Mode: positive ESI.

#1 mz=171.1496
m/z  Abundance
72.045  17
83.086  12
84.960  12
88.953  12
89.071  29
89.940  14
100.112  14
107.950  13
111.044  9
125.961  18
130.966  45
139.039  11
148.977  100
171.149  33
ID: Tentative composition C9H19N2O+. Some main peaks are unassigned, so the spectrum may be mixed. RT = 0.1 min

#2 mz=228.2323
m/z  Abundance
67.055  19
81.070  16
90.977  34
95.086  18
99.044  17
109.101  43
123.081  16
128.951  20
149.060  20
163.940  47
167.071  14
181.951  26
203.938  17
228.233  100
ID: Tentative composition C14H30NO+. RT = 0.1 min

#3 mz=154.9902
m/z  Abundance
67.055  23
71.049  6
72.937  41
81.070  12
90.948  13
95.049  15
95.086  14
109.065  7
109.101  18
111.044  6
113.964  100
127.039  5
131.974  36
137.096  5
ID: Reads as iron adduct ion (FeC4H7N2O+). Estimated probability 0.95. RT = 0.2 min

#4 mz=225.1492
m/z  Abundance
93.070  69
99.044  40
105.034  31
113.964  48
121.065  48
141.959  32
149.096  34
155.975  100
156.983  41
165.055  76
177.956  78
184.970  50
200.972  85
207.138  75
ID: The ion is C13H21O3+. A better scan would help confirm this. Some main peaks are unassigned, so the spectrum may be mixed. RT = 0.2 min

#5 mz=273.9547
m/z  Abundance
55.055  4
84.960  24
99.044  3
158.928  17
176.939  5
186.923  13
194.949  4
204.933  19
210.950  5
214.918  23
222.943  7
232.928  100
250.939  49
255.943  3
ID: Likely inorganic or metal-containing ion. Estimated probability 0.80. RT = 0.2 min

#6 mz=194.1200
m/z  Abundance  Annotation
58.066  14  C3H8N+
89.060  70
95.049  8  C6H7O+
107.049  8  C7H7O+
107.086  8  C8H11+
130.017  10
133.065  8  C9H9O+
133.086  16
133.101  7  C10H13+
135.044  48  C8H7O2+
135.080  8  C9H11O+
161.060  10
170.973  12
194.118  100  C11H16NO2+ (precursor)
ID: C11H16NO2+; most likely C11H15NO2 as [M+H]+. No structure assigned. Estimated probability 0.84. RT = 0.2 min

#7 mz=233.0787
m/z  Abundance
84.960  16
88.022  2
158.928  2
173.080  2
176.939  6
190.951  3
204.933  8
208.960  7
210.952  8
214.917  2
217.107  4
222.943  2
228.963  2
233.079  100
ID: The ion is C11H14NaO4+. This ion alone may not settle the call. RT = 0.2 min

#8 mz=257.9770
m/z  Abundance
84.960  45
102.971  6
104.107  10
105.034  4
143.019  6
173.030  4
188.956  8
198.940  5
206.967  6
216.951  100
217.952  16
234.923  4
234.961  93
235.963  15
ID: Likely inorganic or metal-containing ion. Estimated probability 0.80. RT = 0.2 min

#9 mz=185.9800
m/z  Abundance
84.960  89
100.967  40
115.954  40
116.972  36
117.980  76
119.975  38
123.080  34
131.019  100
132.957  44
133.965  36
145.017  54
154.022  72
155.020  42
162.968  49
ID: Likely inorganic or metal-containing ion. Estimated probability 0.80. RT = 0.2 min

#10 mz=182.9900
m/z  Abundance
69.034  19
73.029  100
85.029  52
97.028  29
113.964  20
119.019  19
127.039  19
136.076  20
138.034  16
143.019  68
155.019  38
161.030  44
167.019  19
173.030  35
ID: Likely inorganic or metal-containing ion. A better scan would help confirm this. Estimated probability 0.78. RT = 0.2 min

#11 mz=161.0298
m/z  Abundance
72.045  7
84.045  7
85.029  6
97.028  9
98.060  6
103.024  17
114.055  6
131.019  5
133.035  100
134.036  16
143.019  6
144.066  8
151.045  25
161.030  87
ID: Precursor loses CO to 133.035. Formula: undetermined. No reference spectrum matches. RT = 0.3 min

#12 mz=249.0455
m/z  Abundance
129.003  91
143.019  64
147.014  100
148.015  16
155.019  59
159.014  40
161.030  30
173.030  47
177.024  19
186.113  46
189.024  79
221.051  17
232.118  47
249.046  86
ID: Precursor loses CO to 221.051, C2H4O2 to 189.024. Tentative formulas, best first: C6H9N4O7+, score 0.11. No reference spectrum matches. RT = 0.3 min

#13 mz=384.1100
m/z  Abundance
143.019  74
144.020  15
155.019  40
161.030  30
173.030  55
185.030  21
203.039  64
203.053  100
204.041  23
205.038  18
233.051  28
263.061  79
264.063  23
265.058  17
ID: Tentative formulas, best first: C17H22NO7S+, score 0.40. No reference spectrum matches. RT = 0.3 min

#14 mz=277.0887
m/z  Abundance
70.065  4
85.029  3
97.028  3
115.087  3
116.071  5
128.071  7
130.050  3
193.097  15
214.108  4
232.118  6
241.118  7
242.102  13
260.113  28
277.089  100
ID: Low-mass fragments fit 130.050 C5H8NO3+, 116.071 C5H10NO2+, 115.087 C5H11N2O+, 85.029 C4H5O2+, 70.065 C4H8N+. Formula: undetermined. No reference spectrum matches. RT = 0.3 min

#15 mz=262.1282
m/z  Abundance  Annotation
72.081  49  C4H10N+
84.081  24  C5H10N+
97.029  25  C5H5O2+
118.086  57  C5H12NO2+
130.086  30  C6H12NO2+
143.019  89
155.019  37
161.030  52
173.030  41
198.113  27  C10H16NO3+
203.040  24
216.123  100  C10H18NO4+
244.118  89  C11H18NO5+
262.128  100  C11H20NO6+ (precursor)
ID: C11H20NO6+; most likely C11H19NO6 as [M+H]+. No structure assigned. Likely class: Carboxylic acids and derivatives. Estimated probability 0.75. RT = 0.3 min

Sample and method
Source: Homo sapiens
Instrument: Q Exactive
Extract: ethanol-water (9:1)
Method: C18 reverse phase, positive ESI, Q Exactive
Material: arm skin swab
Keywords: SEED, untargeted metabolomics, fecal
